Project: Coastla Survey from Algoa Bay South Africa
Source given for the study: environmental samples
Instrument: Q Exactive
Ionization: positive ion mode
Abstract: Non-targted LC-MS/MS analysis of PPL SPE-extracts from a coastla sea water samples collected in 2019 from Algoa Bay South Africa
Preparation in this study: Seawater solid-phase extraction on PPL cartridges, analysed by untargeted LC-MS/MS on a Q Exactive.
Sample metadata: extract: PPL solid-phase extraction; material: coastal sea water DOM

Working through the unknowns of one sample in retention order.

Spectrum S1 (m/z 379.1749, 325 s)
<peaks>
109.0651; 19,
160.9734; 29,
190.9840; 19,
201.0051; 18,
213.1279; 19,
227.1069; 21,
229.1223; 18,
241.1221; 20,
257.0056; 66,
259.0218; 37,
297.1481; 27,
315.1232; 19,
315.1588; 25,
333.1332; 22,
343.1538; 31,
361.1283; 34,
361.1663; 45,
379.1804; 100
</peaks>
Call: C20H27O7+; most likely C20H26O7 as [M+H]+. No structure assigned. (p = 0.78).
Ranked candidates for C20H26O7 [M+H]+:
13% Chaparrinone, CC1=CC(=O)C(O)C2(C)C1CC1OC(=O)CC3C(C)C(O)C4(O)OCC13C42
4% COC1C(=O)C=C(C)C2CC(O)C34COC5(C)C(OC(=O)C53)C(O)C4C21C
83% not listed
Peaks:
109.0651 C7H9O+
213.1279 C15H17O+ loss of C5H10O6
227.1069 C15H15O2+ loss of C5H12O5
229.1223 C15H17O2+ loss of C5H10O5
241.1221 C16H17O2+ loss of C4H10O5
297.1481 C19H21O3+ loss of CH6O4
315.1232 C18H19O5+ loss of C2H8O2
315.1588 C19H23O4+ loss of CH2O2 + H2O
333.1332 C18H21O6+ loss of C2H6O
343.1538 C20H23O5+ loss of 2 H2O

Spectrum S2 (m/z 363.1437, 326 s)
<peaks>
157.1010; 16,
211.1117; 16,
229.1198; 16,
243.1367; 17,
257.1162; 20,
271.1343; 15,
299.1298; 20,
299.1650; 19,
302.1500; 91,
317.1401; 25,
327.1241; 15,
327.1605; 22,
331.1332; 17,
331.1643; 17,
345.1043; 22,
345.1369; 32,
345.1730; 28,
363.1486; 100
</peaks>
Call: Mass differences fit 2 H2O to 327.1241. Small ions: 157.1010 C12H13+. No confident formula. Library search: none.

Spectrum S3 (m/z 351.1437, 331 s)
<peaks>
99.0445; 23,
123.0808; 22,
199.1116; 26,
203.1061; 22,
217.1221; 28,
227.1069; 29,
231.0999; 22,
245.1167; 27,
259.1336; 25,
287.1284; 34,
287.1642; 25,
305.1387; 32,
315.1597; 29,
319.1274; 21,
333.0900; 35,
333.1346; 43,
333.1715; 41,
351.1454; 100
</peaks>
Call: C18H23O7+; most likely C18H22O7 as [M+H]+. No structure assigned. (p = 0.85).
Peaks:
99.0445 C5H7O2+
199.1116 C14H15O+ loss of C4H8O6
203.1061 C13H15O2+ loss of C5H8O5
217.1221 C14H17O2+ loss of C4H6O5
227.1069 C15H15O2+ loss of C3H8O5
245.1167 C15H17O3+ loss of C3H6O4
259.1336 C16H19O3+ loss of C2H4O4
287.1284 C17H19O4+ loss of CH2O2 + H2O
305.1387 C17H21O5+ loss of CH2O2
333.1346 C18H21O6+ loss of H2O
351.1454 precursor
